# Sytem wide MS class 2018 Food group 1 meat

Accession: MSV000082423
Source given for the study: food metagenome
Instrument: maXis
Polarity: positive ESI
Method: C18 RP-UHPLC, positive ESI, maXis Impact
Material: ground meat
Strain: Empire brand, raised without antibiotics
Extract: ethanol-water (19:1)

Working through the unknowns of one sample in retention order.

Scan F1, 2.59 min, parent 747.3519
{"peak_mz": [86.0965, 133.0589, 201.1235, 220.0929, 229.1171, 272.1599, 291.1301, 300.1555, 344.1458, 345.1477, 370.1617, 404.2141, 411.2216, 415.1815, 416.1916, 429.2353, 430.2403, 457.2288, 483.2375, 484.2053, 500.2721, 502.2122, 528.2692, 529.2621, 597.2895, 615.3002, 729.3392, 747.3492], "ab": [71, 65, 85, 98, 183, 60, 106, 68, 999, 221, 75, 52, 50, 369, 66, 143, 46, 190, 57, 110, 77, 55, 169, 92, 57, 70, 62, 262], "ion": ["C5H12N+", "", "C9H17N2O3+", "", "C10H17N2O4+", "", "", "", "", "", "", "", "", "", "", "", "", "", "", "C20H30N5O9+", "", "", "", "", "", "", "C30H49N8O13+", "C30H51N8O14+ (precursor)"]}
-> Best ion formula, uncertain: C30H51N8O14+.

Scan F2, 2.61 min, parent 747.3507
{"peak_mz": [86.0966, 133.0605, 159.0756, 201.1242, 220.0911, 229.1177, 273.1215, 291.1339, 300.1545, 344.1462, 345.1522, 370.1674, 411.2199, 415.1804, 416.1868, 429.2327, 457.2281, 458.2355, 484.2054, 500.2679, 502.2134, 528.2640, 529.2664, 597.2859, 615.2929, 616.3112, 729.3364, 747.3569], "ab": [50, 71, 42, 176, 89, 133, 48, 68, 127, 999, 230, 50, 43, 381, 71, 185, 187, 64, 58, 94, 80, 192, 87, 68, 60, 41, 49, 328], "ion": ["C5H12N+", "C4H9N2O3+", "C6H11N2O3+", "C9H17N2O3+", "", "C10H17N2O4+", "", "", "", "", "", "", "", "", "", "", "", "", "C20H30N5O9+", "", "", "", "", "", "C21H43N8O13+", "", "C30H49N8O13+", "C30H51N8O14+ (precursor)"]}
-> Best ion formula, uncertain: C30H51N8O14+.

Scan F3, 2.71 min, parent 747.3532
{"peak_mz": [86.0961, 133.0594, 185.1279, 201.1232, 220.0929, 229.1181, 231.0600, 273.1176, 291.1303, 300.1567, 316.1505, 344.1454, 345.1487, 370.1642, 387.1849, 411.2256, 415.1819, 416.1825, 429.2341, 430.2386, 457.2303, 484.2050, 500.2744, 502.2146, 528.2651, 615.3052, 729.3423, 747.3542], "ab": [111, 60, 48, 91, 105, 148, 47, 46, 80, 76, 48, 999, 150, 44, 50, 48, 291, 75, 110, 48, 166, 68, 53, 42, 181, 67, 61, 212], "ion": ["C5H12N+", "", "C9H17N2O2+", "C9H17N2O3+", "", "", "C8H11N2O6+", "", "", "", "", "", "", "", "", "", "", "", "", "", "", "C20H30N5O9+", "C27H38N3O6+", "", "", "", "C30H49N8O13+", "C30H51N8O14+ (precursor)"]}
-> Best ion formula, uncertain: C30H51N8O14+.

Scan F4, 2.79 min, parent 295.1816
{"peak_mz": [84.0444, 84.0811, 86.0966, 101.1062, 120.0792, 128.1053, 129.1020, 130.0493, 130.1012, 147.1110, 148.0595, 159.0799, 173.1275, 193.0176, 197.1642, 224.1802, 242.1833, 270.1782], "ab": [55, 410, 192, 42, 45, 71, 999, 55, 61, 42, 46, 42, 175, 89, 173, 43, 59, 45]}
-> Small ions: 86.0966 C5H12N+, 84.0811 C5H10N+, 84.0444 C4H6NO+. Commonly read as 86.0966 (leucine or isoleucine immonium), 84.0811 (lysine or pipecolate immonium), though other structures fit. Tentative formulas, best first: C19H23N2O+, score 0.34. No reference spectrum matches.

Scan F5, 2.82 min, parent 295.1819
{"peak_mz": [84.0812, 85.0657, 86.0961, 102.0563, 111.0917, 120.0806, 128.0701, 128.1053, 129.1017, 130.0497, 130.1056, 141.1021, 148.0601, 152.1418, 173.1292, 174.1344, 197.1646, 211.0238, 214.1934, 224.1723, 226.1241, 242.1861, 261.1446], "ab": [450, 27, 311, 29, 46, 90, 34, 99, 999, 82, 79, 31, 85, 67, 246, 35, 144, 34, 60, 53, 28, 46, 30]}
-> Small ions: 120.0806 C8H10N+, 86.0961 C5H12N+, 84.0812 C5H10N+. Commonly read as 86.0961 (leucine or isoleucine immonium), 84.0812 (lysine or pipecolate immonium), though other structures fit. Formula: undetermined. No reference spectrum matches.

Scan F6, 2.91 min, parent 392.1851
{"peak_mz": [84.0452, 86.0966, 102.0544, 104.0524, 116.0696, 120.0802, 124.0848, 129.1025, 130.0498, 133.0311, 136.0755, 150.0574, 151.0538, 160.0620, 167.0810, 169.0655, 213.0856, 215.0838, 215.1385, 216.1432, 218.0769, 225.0845, 243.0780, 243.1324, 261.0894, 262.0916, 263.0839, 279.0992], "ab": [168, 999, 269, 157, 72, 60, 67, 129, 85, 199, 257, 886, 63, 78, 621, 71, 659, 124, 787, 81, 113, 127, 97, 193, 880, 80, 60, 74], "ion": ["C4H6NO+", "C5H12N+", "C4H8NO2+", "C4H10NS+", "C5H10NO2+", "C8H10N+", "", "C6H13N2O+", "C5H8NO3+", "C5H9O2S+", "C8H10NO+", "C5H12NO2S+", "", "", "C8H11N2O2+", "C12H9O+", "C9H13N2O4+", "C9H15N2O2S+", "C10H19N2O3+", "", "C7H12N3O5+", "", "C10H15N2O3S+", "C11H19N2O4+", "C10H17N2O4S+", "", "C13H15N2O2S+", "C10H19N2O5S+"]}
-> [M+H]+ of C16H29N3O6S; a weak lead is Ile-Met-Glu, CCC(C)C(N)C(=O)NC(CCSC)C(=O)NC(CCC(=O)O)C(=O)O or something close to it.

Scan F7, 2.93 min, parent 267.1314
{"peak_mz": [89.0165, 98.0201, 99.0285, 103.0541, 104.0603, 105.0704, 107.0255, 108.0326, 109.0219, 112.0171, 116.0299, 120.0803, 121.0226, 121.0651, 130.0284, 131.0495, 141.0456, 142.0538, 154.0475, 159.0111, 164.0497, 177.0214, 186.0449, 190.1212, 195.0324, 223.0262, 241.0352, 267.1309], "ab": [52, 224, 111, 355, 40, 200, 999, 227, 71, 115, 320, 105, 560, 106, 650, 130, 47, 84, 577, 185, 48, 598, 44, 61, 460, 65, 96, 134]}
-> Composition C11H20N2NaO4+; not identified further. This ion alone may not settle the call. Some main peaks are unassigned, so the spectrum may be mixed.

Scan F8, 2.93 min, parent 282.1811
{"peak_mz": [95.0602, 96.0681, 97.0750, 107.0609, 109.0756, 124.0866, 125.0714, 126.1021, 135.0550, 153.0653, 154.0672, 170.0923, 181.0970, 182.0985, 198.1236, 199.1264, 208.1450, 209.1484, 210.1599, 236.1389, 238.0967, 254.1488, 282.1808], "ab": [103, 330, 69, 31, 204, 194, 53, 91, 103, 638, 37, 186, 500, 43, 999, 91, 206, 22, 44, 78, 53, 156, 505], "ion": ["C5H7N2+", "", "C5H9N2+", "", "C6H9N2+", "C6H10N3+", "C6H9N2O+", "C6H12N3+", "C7H7N2O+", "C7H9N2O2+", "", "C7H12N3O2+", "C9H13N2O2+", "", "C9H16N3O2+", "", "C11H18N3O+", "", "C11H20N3O+", "C12H18N3O2+", "", "C12H20N3O3+", "C14H24N3O3+ (precursor)"]}
-> Best ion formula, uncertain: C14H24N3O3+.
Structure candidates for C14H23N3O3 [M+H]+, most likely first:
  CCCCC(=O)NC(Cc1cncn1C)C(=O)OCC (in silico) (0.13)
  something else (0.87)

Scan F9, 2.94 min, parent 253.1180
{"peak_mz": [100.0755, 106.0657, 120.0804, 134.0826, 135.0911, 136.0965, 137.0231, 147.0913, 148.0973, 149.1067, 150.1121, 161.1062, 162.0789, 162.1139, 163.1211, 173.1073, 175.0866, 176.0906, 189.1026, 190.1077, 193.0965, 194.1039, 207.1124, 208.1201, 209.1257, 217.0953, 235.1077, 253.1178], "ab": [29, 15, 15, 15, 425, 36, 76, 251, 72, 200, 34, 153, 19, 59, 25, 59, 300, 41, 224, 25, 203, 148, 308, 207, 55, 19, 126, 999], "ion": ["C5H10NO+", "", "", "", "C8H11N2+", "", "C7H5O3+", "C9H11N2+", "", "C9H13N2+", "", "C10H13N2+", "", "C10H14N2+•", "", "C11H13N2+", "C10H11N2O+", "", "C11H13N2O+", "", "C10H13N2O2+", "C10H14N2O2+•", "C11H15N2O2+", "C11H16N2O2+•", "", "", "C12H15N2O3+", "C12H17N2O4+ (precursor)"]}
-> [M+H]+ of C12H16N2O4; best candidate, uncertain: 3-ethyl-2,5-pyrazinedipropanoic acid, CCc1nc(CCC(=O)O)cnc1CCC(=O)O.
Structure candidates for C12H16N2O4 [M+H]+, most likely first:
  3-ethyl-2,5-pyrazinedipropanoic acid, CCc1nc(CCC(=O)O)cnc1CCC(=O)O (0.56)
  Cc1nc(CCC(=O)O)c(C)nc1CCC(=O)O (0.11)
  something else (0.33)

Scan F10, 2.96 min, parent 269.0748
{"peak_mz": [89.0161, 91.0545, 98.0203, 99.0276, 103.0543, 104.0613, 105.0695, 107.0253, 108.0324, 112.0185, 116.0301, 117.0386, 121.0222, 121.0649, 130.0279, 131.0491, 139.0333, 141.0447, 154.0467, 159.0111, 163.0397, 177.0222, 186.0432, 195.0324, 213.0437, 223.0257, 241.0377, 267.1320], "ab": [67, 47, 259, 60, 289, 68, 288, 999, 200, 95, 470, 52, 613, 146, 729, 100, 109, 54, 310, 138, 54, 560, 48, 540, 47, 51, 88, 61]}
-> Small ions: 141.0447 C9H5N2+, 103.0543 C8H7+. Formula: undetermined. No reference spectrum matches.

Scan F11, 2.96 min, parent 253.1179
{"peak_mz": [100.0746, 133.0745, 135.0911, 136.0954, 137.0228, 138.0266, 147.0915, 148.0991, 149.1061, 150.1120, 161.1074, 162.0756, 162.1136, 163.1220, 173.1064, 175.0865, 176.0935, 189.1015, 190.1066, 193.0962, 194.1049, 195.1089, 207.1129, 208.1200, 209.1247, 217.0984, 235.1063, 253.1178], "ab": [103, 24, 492, 34, 445, 26, 234, 77, 252, 37, 168, 20, 75, 39, 83, 341, 44, 210, 25, 245, 169, 29, 361, 248, 63, 37, 132, 999], "ion": ["C5H10NO+", "", "C8H11N2+", "", "C7H5O3+", "", "C9H11N2+", "C9H12N2+•", "C9H13N2+", "", "C10H13N2+", "C6H12NO4+", "", "C10H15N2+", "C11H13N2+", "C10H11N2O+", "", "C11H13N2O+", "", "C10H13N2O2+", "C10H14N2O2+•", "", "C11H15N2O2+", "C11H16N2O2+•", "", "", "C12H15N2O3+", "C12H17N2O4+ (precursor)"]}
-> [M+H]+ of C12H16N2O4; best candidate, uncertain: 3-ethyl-2,5-pyrazinedipropanoic acid, CCc1nc(CCC(=O)O)cnc1CCC(=O)O.
Structure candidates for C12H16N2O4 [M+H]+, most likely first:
  3-ethyl-2,5-pyrazinedipropanoic acid, CCc1nc(CCC(=O)O)cnc1CCC(=O)O (0.55)
  Cc1nc(CCC(=O)O)c(C)nc1CCC(=O)O (0.11)
  something else (0.34)

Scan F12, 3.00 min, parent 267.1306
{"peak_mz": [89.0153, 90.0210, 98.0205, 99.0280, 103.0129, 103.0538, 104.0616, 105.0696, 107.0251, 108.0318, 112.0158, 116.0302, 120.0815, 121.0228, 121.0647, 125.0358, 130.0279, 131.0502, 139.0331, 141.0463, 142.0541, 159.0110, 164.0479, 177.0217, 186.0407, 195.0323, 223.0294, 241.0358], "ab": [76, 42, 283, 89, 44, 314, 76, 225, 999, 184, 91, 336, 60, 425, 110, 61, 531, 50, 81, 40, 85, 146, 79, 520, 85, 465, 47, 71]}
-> Best ion formula, uncertain: C11H20N2NaO4+. This ion alone may not settle the call.

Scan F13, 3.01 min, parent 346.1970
{"peak_mz": [72.0813, 84.0453, 84.0810, 86.0971, 88.0367, 110.0256, 110.0713, 124.0375, 129.1010, 132.1015, 136.0802, 141.1009, 142.0844, 143.1180, 144.0643, 155.0815, 156.0996, 166.0856, 169.0977, 183.1127, 187.1066, 188.1045, 201.1235, 202.1268, 212.0903, 215.1026, 229.1180, 247.1287], "ab": [599, 91, 176, 491, 147, 191, 133, 78, 435, 999, 122, 469, 138, 208, 122, 78, 119, 354, 305, 122, 969, 99, 820, 154, 451, 196, 185, 562], "ion": ["C4H10N+", "", "C5H10N+", "C5H12N+", "", "", "C5H8N3+", "", "", "C6H14NO2+", "", "", "", "C7H15N2O+", "", "C7H11N2O2+", "", "C9H12NO2+", "C8H13N2O2+", "C9H15N2O2+", "C8H15N2O3+", "", "C9H17N2O3+", "", "C10H14NO4+", "C9H15N2O4+", "C10H17N2O4+", "C10H19N2O5+"]}
-> Ion C15H28N3O6+, likely [M+H]+ of C15H27N3O6; structure open.
Structure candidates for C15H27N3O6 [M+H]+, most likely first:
  Val-Asp-Leu, CC(C)CC(NC(=O)C(CC(=O)O)NC(=O)C(N)C(C)C)C(=O)O (0.11)
  something else (0.89)

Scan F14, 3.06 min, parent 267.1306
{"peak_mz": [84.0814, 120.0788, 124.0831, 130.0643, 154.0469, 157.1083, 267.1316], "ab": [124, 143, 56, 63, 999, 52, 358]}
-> Small ions: 84.0814 C5H10N+. Formula: undetermined. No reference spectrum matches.

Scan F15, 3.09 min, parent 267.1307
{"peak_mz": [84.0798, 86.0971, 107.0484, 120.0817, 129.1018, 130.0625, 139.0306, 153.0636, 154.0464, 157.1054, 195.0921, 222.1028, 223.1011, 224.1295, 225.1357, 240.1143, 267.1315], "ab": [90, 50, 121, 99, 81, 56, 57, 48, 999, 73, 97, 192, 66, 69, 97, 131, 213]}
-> Small ions: 86.0971 C5H12N+, 84.0798 C5H10N+. Formula: undetermined. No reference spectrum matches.

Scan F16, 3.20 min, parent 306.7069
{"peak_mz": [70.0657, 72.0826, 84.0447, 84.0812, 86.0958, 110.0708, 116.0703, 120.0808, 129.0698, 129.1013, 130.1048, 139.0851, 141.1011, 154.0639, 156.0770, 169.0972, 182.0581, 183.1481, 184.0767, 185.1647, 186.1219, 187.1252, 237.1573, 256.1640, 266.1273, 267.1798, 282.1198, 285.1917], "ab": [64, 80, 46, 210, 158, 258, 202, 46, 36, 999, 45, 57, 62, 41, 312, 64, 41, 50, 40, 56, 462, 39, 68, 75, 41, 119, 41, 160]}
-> Small ions: 86.0958 C5H12N+, 84.0812 C5H10N+, 70.0657 C4H8N+. Commonly read as 86.0958 (leucine or isoleucine immonium), 84.0812 (lysine or pipecolate immonium), though other structures fit. Formula: undetermined. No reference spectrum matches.

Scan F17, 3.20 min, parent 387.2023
{"peak_mz": [84.0804, 86.0964, 104.0515, 110.0705, 124.0868, 124.1118, 129.1016, 135.0544, 136.0749, 152.0835, 155.0806, 169.1325, 170.1359, 173.1265, 187.1038, 215.0837, 217.1339, 226.1329, 227.1124, 228.1172, 242.1270, 252.1334, 253.1373, 269.1596, 270.1248, 270.1639, 316.1317, 387.2024], "ab": [95, 187, 72, 457, 999, 114, 306, 323, 145, 95, 69, 338, 76, 68, 64, 75, 104, 223, 406, 68, 262, 580, 75, 590, 298, 143, 60, 877], "ion": ["C5H10N+", "C5H12N+", "", "C5H8N3+", "C6H10N3+", "C8H14N+", "C6H13N2O+", "C7H7N2O+", "C8H10NO+", "", "C7H11N2O2+", "C9H17N2O+", "", "", "", "", "C13H17N2O+", "C14H16N3+", "C9H15N4O3+", "", "C14H16N3O+", "C12H18N3O3+", "", "C12H21N4O3+", "", "", "", "C20H27N4O4+ (precursor)"]}
-> Best ion formula, uncertain: C20H27N4O4+.

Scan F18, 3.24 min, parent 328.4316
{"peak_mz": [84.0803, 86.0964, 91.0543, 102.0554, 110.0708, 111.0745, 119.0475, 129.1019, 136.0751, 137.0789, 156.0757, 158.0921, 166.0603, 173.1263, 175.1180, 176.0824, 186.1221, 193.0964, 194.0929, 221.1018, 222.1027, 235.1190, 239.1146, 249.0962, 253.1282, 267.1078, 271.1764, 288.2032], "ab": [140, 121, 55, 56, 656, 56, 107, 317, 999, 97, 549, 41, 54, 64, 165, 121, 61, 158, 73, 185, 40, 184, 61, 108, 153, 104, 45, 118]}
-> Small ions: 110.0708 C5H8N3+, 102.0554 C4H8NO2+, 91.0543 C7H7+, 86.0964 C5H12N+, 84.0803 C5H10N+. Commonly read as 110.0708 (histidine immonium), though other structures fit. Formula: undetermined. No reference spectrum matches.

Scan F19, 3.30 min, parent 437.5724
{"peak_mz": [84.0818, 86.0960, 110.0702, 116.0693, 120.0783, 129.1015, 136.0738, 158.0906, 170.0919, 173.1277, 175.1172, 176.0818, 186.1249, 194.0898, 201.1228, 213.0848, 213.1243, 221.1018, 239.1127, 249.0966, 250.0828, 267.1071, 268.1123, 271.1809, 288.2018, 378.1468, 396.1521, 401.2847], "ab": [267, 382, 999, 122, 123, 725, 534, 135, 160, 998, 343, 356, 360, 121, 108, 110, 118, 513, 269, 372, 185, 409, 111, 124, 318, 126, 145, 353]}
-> Small ions: 170.0919 C7H12N3O2+, 86.0960 C5H12N+. Commonly read as 86.0960 (leucine or isoleucine immonium), though other structures fit. Formula: undetermined. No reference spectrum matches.
